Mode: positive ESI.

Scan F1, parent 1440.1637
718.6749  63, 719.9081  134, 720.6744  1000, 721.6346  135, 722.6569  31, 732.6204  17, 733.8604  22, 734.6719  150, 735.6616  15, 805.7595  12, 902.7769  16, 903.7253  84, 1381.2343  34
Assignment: Ion formula probably C80H165N2O14P2+. This ion alone may not settle the call. Much of the strong signal is not assigned to this ion. RT 57.3 min.

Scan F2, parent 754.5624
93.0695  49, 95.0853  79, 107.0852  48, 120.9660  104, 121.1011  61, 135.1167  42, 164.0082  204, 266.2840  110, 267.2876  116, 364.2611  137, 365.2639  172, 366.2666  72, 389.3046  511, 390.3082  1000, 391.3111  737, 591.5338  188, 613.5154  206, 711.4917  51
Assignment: Small ions: 121.1011 C9H13+, 95.0853 C7H11+. No confident formula. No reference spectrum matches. RT 57.5 min.

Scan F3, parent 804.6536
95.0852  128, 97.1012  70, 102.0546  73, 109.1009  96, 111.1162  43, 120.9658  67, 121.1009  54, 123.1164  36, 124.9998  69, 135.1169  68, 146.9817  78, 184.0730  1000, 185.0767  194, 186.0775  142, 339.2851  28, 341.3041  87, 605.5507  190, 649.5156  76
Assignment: Small ions: 135.1169 C10H15+, 109.1009 C8H13+, 102.0546 C4H8NO2+, 97.1012 C7H13+, 95.0852 C7H11+. No confident formula. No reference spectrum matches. RT 57.5 min.

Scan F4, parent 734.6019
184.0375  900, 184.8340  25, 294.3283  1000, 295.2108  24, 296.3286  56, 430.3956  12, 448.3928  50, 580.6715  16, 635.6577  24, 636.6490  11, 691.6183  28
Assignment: Ion formula probably C41H85NO7P+. A better scan would help confirm this. Estimated probability 0.71. RT 58.3 min.

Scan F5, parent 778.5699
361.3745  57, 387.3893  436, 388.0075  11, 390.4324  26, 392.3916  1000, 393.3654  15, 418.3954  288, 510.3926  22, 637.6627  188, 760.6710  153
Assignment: Composition C45H81NO7P+; not identified further. A better scan would help confirm this. RT 58.4 min.

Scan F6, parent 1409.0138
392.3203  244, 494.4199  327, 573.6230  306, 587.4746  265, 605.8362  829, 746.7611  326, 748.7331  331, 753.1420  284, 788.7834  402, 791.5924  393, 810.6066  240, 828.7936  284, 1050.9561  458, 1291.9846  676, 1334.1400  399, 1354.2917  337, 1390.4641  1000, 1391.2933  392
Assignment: Ion formula probably C76H148NO17P2+. Much of the strong signal is not assigned to this ion. RT 58.9 min.

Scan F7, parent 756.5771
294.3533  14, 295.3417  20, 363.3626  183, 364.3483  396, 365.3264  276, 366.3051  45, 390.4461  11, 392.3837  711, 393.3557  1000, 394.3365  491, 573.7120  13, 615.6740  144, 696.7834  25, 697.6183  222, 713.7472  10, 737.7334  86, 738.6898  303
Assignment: Composition C43H81NO7P+; not identified further. The selected precursor is its M+2 isotope peak. RT 59.4 min.

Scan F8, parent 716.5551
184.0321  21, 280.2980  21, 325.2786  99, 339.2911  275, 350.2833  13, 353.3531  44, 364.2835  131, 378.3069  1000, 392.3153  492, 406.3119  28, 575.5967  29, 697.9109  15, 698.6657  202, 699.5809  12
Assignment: Composition C40H79NO7P+; not identified further. A better scan would help confirm this. RT 59.7 min.

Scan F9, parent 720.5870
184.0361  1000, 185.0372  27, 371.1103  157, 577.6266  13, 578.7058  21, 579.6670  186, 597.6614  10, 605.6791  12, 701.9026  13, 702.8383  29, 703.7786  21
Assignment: Ion formula probably C40H83NO7P+. Estimated probability 0.76. RT 59.7 min.

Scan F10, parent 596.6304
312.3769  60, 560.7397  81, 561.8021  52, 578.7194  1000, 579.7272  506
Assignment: Ion formula probably C39H82NO2+. RT 60.1 min.

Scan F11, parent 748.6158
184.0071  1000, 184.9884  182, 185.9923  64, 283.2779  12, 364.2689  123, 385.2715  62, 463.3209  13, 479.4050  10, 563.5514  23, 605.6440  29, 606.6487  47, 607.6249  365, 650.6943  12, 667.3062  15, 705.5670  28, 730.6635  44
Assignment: Formula candidates: C42H87NO7P+ 0.28. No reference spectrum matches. RT 60.2 min.

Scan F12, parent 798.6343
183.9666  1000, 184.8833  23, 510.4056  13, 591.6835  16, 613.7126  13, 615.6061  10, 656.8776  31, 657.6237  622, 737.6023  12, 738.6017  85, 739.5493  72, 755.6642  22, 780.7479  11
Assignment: Ion formula probably C46H89NO7P+. A better scan would help confirm this. Much of the strong signal is not assigned to this ion. RT 60.3 min.

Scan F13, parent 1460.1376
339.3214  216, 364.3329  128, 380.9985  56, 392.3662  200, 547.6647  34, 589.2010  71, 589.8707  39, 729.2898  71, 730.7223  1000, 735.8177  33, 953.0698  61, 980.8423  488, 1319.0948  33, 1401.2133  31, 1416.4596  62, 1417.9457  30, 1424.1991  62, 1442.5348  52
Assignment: Ion formula probably C82H161N2O14P2+. This ion alone may not settle the call. Much of the strong signal is not assigned to this ion. RT 60.5 min.

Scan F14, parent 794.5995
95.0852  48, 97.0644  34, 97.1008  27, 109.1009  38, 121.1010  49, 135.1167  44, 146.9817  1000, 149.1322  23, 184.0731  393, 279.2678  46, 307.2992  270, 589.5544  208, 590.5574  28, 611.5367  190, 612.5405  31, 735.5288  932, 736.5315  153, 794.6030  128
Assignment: Mass differences fit C3H9N to 735.5288. A weak lead: PC O-36:2, C44H86NO7P, [M+Na]+. Estimated probability 0.66. RT 60.5 min.

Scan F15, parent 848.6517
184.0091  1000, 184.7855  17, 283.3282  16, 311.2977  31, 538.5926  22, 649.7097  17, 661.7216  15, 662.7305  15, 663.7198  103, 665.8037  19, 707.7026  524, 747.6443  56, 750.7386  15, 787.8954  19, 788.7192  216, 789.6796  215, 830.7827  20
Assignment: Ion formula probably C48H91NNaO9+. A better scan would help confirm this. RT 60.7 min.

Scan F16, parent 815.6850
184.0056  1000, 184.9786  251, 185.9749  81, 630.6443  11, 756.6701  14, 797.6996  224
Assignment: Ion formula probably C47H94N2O6P+. The selected precursor is its M+2 isotope peak. RT 60.7 min.

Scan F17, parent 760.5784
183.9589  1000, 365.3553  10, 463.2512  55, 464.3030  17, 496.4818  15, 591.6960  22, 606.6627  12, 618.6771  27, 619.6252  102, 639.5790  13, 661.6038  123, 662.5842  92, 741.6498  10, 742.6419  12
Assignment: Ion formula probably C42H83NO8P+. A better scan would help confirm this. Much of the strong signal is not assigned to this ion. RT 61.2 min.

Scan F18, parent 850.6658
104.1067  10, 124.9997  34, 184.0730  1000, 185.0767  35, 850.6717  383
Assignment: Likely formula C50H92NO7P ([M+H]+, ion C50H93NO7P+). Estimated probability 0.79. RT 61.4 min.

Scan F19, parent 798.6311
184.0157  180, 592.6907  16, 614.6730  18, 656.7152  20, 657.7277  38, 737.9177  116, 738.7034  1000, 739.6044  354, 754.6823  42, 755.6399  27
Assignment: Ion formula probably C46H89NO7P+. A better scan would help confirm this. Much of the strong signal is not assigned to this ion. RT 61.5 min.

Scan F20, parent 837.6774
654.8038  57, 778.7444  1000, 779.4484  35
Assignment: Composition C47H95N2NaO6P+; not identified further. A better scan would help confirm this. Much of the strong signal is not assigned to this ion. RT 61.8 min.

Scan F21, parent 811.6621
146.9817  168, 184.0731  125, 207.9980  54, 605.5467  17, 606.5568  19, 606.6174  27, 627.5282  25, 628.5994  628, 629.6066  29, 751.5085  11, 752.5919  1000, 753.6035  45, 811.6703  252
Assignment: Mass differences fit C3H9N to 752.5919. Likely the lipid SM 40:0;O2 (C45H93N2O6P, [M+Na]+). Estimated probability 0.76. RT 62.1 min.

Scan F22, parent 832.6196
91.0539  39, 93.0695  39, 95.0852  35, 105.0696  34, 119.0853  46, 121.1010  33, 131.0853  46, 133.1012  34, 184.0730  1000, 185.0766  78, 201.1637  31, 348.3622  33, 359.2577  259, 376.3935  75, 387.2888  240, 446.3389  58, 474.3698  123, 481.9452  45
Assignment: Ion formula probably C49H87NO7P+. Estimated probability 0.59. RT 62.2 min.

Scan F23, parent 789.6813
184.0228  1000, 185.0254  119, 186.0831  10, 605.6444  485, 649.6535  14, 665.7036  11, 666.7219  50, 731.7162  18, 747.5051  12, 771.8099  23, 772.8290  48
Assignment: Ion formula probably C45H94N2O6P+. This ion alone may not settle the call. RT 62.3 min.

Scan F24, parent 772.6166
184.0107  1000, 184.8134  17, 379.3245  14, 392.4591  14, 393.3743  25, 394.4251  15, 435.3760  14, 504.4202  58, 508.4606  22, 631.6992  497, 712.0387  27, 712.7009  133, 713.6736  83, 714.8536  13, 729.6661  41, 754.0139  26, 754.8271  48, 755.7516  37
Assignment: Ion formula probably C44H87NO7P+. A better scan would help confirm this. Much of the strong signal is not assigned to this ion. RT 62.7 min.

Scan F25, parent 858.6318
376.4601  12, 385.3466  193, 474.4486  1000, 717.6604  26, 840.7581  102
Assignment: Composition C51H89NO7P+; not identified further. A better scan would help confirm this. RT 62.9 min.

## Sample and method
Source: Homo sapiens
MS platform: LTQ Orbitrap Velos
Study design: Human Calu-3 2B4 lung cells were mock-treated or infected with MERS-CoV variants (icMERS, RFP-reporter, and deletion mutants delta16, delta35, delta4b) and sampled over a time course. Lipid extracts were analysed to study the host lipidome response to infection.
Run details: method: lipidomics, positive mode; time: 12 hours; material: Calu-3 2B4 cells; treatment: mock infection
Project: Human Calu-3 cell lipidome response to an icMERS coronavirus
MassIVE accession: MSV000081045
